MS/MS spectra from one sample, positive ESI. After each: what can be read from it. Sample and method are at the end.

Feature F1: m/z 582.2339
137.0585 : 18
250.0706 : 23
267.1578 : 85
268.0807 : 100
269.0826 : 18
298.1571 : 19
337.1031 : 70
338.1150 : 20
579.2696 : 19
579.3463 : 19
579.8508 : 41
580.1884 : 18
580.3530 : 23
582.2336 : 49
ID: Formula: undetermined. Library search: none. RT = 3.4 min

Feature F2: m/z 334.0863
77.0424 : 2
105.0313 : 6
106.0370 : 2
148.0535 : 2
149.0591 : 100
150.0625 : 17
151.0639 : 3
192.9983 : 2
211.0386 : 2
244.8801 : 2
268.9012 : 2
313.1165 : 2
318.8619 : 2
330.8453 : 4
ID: Candidate ion formulas, none certain: C15H16N3O4S+ 0.29. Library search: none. RT = 12.2 min

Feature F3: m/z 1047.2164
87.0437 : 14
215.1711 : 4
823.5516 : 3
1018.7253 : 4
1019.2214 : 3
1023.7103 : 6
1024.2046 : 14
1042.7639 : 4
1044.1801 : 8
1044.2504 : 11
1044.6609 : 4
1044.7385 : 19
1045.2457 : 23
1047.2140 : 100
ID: Precursor loses CO to 1019.2214. By mass alone: 87.0437 C4H7O2+. Formula: undetermined. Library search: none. RT = 10.5 min

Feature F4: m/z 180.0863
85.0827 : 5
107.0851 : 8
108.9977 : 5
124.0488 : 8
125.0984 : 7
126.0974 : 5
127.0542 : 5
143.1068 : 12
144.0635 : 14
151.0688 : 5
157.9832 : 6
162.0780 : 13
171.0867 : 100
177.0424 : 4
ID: Formula: undetermined. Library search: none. RT = 1.0 min

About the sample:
Organism or sample type: Homo sapiens
Acquired on: maXis
Study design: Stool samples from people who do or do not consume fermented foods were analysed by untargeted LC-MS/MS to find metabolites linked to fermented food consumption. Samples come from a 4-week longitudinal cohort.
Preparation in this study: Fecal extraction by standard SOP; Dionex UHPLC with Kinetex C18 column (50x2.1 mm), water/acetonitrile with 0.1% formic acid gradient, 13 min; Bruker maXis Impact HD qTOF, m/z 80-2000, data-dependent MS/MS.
Material: feces
Dataset: Danone fermentation study
Repository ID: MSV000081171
